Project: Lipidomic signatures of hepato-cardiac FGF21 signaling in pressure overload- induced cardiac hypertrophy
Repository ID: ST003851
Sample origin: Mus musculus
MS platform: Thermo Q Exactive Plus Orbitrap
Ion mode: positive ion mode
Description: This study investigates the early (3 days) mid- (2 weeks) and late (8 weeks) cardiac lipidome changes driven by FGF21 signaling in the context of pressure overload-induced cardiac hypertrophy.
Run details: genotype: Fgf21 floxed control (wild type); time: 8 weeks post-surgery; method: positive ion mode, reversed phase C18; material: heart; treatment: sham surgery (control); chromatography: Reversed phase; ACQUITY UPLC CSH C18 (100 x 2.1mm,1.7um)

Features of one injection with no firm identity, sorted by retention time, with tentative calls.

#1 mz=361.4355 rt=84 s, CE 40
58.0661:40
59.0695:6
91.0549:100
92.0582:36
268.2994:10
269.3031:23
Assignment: Small ions: 91.0549 C7H7+, 58.0661 C3H8N+. Formula: undetermined. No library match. The spectrum may be mixed.

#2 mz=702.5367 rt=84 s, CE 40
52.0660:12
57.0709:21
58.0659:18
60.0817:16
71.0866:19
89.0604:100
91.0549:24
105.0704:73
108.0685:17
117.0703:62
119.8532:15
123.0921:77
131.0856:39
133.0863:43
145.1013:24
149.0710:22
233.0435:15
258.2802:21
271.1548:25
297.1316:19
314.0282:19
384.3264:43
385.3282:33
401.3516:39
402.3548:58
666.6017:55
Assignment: Best ion formula, uncertain: C35H76NO12+.
Peak assignments: 57.0709 = C4H9+; 71.0866 = C5H11+; 89.0604 = C4H9O2+; 91.0549 = C7H7+; 105.0704 = C8H9+; 117.0703 = C9H9+; 131.0856 = C10H11+; 133.0863 = C6H13O3+; 145.1013 = C11H13+; 258.2802 = C16H36NO+; 271.1548 = C14H23O5+; 384.3264 = C26H42NO+

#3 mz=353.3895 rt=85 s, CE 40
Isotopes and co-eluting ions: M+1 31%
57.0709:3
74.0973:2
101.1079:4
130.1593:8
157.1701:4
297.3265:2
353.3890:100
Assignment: Best ion formula, uncertain: C23H49N2+.
Peak assignments: 57.0709 = C4H9+; 74.0973 = C4H12N+; 101.1079 = C5H13N2+; 130.1593 = C8H20N+; 157.1701 = C9H21N2+; 297.3265 = C19H41N2+ (C4H8 lost); 353.3890 = C23H49N2+ (precursor)
